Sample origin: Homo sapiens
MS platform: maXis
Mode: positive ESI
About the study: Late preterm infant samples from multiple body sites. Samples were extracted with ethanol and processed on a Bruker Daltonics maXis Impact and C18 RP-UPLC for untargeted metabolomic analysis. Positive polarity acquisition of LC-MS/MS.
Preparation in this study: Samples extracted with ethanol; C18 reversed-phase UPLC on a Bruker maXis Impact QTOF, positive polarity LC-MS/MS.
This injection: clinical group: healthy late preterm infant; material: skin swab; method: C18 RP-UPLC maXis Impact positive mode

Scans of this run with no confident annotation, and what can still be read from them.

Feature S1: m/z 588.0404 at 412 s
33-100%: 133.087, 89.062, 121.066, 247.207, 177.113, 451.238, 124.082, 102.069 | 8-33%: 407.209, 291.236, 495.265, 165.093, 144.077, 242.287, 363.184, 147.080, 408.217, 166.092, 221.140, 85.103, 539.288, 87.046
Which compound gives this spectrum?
Small ions: 89.062 C4H9O2+, 85.103 C6H13+. Often a marker: 89.062 (polyethylene glycol unit); isomers are possible.

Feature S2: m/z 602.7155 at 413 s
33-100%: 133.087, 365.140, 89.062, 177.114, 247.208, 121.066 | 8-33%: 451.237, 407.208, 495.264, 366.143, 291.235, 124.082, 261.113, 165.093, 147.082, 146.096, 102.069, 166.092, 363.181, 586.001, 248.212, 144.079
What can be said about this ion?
Small ions: 89.062 C4H9O2+. Often a marker: 89.062 (polyethylene glycol unit); isomers are possible.

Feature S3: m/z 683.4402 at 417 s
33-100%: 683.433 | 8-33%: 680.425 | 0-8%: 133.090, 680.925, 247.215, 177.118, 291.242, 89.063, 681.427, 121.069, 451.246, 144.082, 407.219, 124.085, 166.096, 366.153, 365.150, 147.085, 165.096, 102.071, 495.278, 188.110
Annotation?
Ion formula probably C35H64NaO11+. This scan alone may not settle the call.

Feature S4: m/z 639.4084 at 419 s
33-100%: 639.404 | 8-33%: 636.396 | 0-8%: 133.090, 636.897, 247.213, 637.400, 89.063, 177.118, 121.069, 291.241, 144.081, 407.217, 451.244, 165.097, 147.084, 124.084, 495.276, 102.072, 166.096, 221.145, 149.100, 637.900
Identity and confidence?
Ion formula probably C33H60NaO10+. This scan alone may not settle the call.

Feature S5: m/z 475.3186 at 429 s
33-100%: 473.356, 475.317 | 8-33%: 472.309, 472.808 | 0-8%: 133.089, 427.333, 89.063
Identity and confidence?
Ion formula probably C27H43N2O5+. The call may need more than this one scan. Much of the strong signal is not assigned to this ion.

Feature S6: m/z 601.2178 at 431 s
33-100%: 601.219 [C25H38NaO15+ (precursor)] | 8-33%: 381.103, 233.083 [C13H13O4+], 479.181 [C20H31O13+] | 0-8%: 382.107, 133.089, 234.086, 599.372, 480.183, 89.063, 261.118, 163.079, 421.138 [C17H25O12+], 177.114 [C8H17O4+], 121.066, 409.137, 383.110, 261.227, 149.061, 598.352, 365.148, 319.231
What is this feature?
Ion formula probably C25H38NaO15+. The call may need more than this one scan.

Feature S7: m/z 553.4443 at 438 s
33-100%: 133.089, 89.063, 551.367, 177.116 | 8-33%: 85.105, 221.143, 371.236 [C15H35N2O8+], 127.152, 134.092, 183.213 [C13H27+], 117.095 | 0-8%: 111.120, 283.180, 318.219, 251.087, 113.135, 178.121, 333.197, 227.240, 377.227, 384.247, 550.365
Identity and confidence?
Ion formula probably C28H61N2O8+. This ion alone may not settle the call.

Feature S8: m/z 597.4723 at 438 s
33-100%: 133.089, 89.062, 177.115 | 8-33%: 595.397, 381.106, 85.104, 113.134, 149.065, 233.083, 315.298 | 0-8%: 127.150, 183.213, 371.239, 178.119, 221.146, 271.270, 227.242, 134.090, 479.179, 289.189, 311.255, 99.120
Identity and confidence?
Small ions: 127.150 C9H19+, 113.134 C8H17+.

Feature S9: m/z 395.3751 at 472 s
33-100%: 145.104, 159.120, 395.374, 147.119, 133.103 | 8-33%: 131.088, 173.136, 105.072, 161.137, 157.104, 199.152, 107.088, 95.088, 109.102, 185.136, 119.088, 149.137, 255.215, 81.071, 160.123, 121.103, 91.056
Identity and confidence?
Small ions: 121.103 C9H13+, 109.102 C8H13+, 81.071 C6H9+.

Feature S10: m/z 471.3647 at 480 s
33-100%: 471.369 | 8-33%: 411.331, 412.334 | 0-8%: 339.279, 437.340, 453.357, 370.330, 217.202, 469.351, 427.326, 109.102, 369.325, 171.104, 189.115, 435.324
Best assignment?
Precursor loses H2O to 453.357. Small ions: 109.102 C8H13+.

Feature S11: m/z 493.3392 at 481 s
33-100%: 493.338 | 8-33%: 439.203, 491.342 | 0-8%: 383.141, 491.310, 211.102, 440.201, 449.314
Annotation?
Ion formula probably C29H46N2NaO3+. This ion alone may not settle the call.

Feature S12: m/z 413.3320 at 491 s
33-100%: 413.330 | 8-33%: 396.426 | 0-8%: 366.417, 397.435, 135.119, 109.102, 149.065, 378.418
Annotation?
Small ions: 135.119 C10H15+, 109.102 C8H13+.

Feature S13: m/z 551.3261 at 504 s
33-100%: 551.328 [C33H44FN2O4+ (precursor)] | 8-33%: 549.312, 477.255 [C29H34FN2O3+] | 0-8%: 449.259, 495.269 [C29H36FN2O4+], 450.256, 451.283 [C29H39O4+], 493.247 [C29H34FN2O4+], 549.387, 261.113 [C15H17O4+], 452.277, 337.109
Annotation?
Ion formula probably C33H44FN2O4+. This scan alone may not settle the call.
Possible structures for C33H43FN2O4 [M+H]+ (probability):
  Cc1nc2c(cc(C3CCC(C)(C)CC3)n2C)c(-c2cc(F)c3c(c2C)CCCO3)c1C(OC(C)(C)C)C(=O)O (0.27)
  something else (0.73)

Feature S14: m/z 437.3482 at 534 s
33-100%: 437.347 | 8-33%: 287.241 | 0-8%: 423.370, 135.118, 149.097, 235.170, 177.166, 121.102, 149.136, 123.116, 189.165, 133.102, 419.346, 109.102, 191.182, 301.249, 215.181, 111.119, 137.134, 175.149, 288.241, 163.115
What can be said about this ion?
Small ions: 137.134 C10H17+, 135.118 C10H15+, 121.102 C9H13+, 111.119 C8H15+, 109.102 C8H13+.

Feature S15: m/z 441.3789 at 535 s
33-100%: 441.378 [C30H49O2+ (precursor)] | 8-33%: 287.240 [C20H31O+] | 0-8%: 235.173, 149.099, 438.350, 135.118 [C10H15+], 423.370, 137.132 [C10H17+], 233.192 [C16H25O+], 123.119 [C9H15+], 121.101 [C9H13+], 288.242, 149.134 [C11H17+], 109.102 [C8H13+], 189.167, 177.168, 95.087 [C7H11+], 438.511, 175.151, 133.099, 405.358, 215.183
What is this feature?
[M+H]+ of C30H48O2, probably 11-oxo-alpha-amyrin, CC1CCC2(C)CCC3(C)C(=CC(=O)C4C5(C)CCC(O)C(C)(C)C5CCC43C)C2C1C. Likely class: Prenol lipids.
Possible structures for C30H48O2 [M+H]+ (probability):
  11-oxo-alpha-amyrin, CC1CCC2(C)CCC3(C)C(=CC(=O)C4C5(C)CCC(O)C(C)(C)C5CCC43C)C2C1C (0.71)
  11-oxo-beta-amyrin, CC1(C)CCC2(C)CCC3(C)C(=CC(=O)C4C5(C)CCC(O)C(C)(C)C5CCC43C)C2C1 (0.16)
  something else (0.13)

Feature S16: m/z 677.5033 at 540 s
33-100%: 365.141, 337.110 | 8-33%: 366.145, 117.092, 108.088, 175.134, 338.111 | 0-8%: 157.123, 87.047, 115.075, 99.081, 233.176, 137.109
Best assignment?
Ion formula probably C37H70N2NaO7+. This scan alone may not settle the call.

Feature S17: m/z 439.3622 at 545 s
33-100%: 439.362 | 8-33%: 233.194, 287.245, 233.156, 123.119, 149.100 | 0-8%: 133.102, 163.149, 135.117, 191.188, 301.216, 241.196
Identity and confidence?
The ion is C30H47O2+. This scan alone may not settle the call.

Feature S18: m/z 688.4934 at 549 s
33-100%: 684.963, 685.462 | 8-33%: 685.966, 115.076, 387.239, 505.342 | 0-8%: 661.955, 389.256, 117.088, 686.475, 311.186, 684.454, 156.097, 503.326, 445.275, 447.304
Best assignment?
Ion formula probably C37H70NO10+. This ion alone may not settle the call. Much of the strong signal is not assigned to this ion.

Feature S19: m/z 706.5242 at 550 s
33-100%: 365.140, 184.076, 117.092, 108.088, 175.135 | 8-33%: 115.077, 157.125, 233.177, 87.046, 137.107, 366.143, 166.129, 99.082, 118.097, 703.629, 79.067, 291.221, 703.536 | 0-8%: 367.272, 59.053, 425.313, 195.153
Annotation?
Ion formula probably C41H73NO6P+. This ion alone may not settle the call.

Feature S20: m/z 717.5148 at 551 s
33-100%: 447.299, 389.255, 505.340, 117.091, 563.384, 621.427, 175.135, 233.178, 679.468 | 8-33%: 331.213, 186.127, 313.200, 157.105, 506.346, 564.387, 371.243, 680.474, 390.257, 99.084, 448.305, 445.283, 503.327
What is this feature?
Not annotated.

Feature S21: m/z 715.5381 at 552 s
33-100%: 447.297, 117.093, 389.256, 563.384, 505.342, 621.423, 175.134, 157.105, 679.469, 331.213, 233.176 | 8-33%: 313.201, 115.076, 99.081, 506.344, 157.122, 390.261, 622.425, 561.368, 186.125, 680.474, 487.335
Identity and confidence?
Candidate ion formulas, none certain: C40H75O10+, score 0.14.

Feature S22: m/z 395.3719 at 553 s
33-100%: 395.371 [C29H47+ (precursor)], 145.101 [C11H13+], 159.118 [C12H15+], 133.103 [C10H13+], 147.118 [C11H15+] | 8-33%: 131.086 [C10H11+], 173.132 [C13H17+], 157.103 [C12H13+], 81.072 [C6H9+], 95.086 [C7H11+], 109.103 [C8H13+], 123.116 [C9H15+], 213.166 [C16H21+], 161.131 [C12H17+], 105.070 [C8H9+], 185.133 [C14H17+], 119.085 [C9H11+], 199.148 [C15H19+], 135.120, 241.201, 255.211 [C19H27+], 146.107
What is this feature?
Ion formula probably C29H47+. Likely class: Steroids and steroid derivatives. This scan alone may not settle the call.
Possible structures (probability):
  Ikshusterol, CCC(CCC(C)C1CCC2C3C(O)C=C4CC(O)CCC4(C)C3CCC12C)C(C)C as [M+H-2H2O]+ (0.13)
  Stigmast-4-ene-3,6-diol, CCC(CCC(C)C1CCC2C3CC(O)C4=CC(O)CCC4(C)C3CCC12C)C(C)C as [M+H-2H2O]+ (0.03)
  CCC(CCC(C)C1CCC2C3C=CC4=CC=CCC4(C)C3CCC12C)C(C)C as [M+H]+ (0.03)
  something else (0.81)
